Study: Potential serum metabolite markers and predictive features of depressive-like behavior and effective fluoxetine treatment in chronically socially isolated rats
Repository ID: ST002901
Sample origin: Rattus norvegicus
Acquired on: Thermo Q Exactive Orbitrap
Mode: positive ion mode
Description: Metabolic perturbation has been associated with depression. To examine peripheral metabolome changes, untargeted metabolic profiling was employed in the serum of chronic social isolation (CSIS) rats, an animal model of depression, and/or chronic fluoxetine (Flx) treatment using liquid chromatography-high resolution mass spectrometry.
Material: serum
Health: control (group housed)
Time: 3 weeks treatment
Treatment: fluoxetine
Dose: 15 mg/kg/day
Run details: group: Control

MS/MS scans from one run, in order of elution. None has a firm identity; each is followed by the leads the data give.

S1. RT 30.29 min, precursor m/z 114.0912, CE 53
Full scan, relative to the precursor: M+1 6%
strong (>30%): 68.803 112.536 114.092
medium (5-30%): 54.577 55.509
Ion formula probably C6H12NO+. This scan alone may not settle the call. Much of the strong signal is not assigned to this ion.

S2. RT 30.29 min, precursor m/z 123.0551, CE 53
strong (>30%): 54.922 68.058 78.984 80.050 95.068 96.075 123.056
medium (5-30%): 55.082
[M+H]+ of C6H6N2O, probably Nicotinamide, NC(=O)c1cccnc1. The spectrum may be mixed.

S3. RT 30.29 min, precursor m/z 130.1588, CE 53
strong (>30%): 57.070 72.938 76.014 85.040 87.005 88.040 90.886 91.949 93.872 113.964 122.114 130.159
Ion formula probably C8H20N+. Much of the strong signal is not assigned to this ion. The spectrum may be mixed.
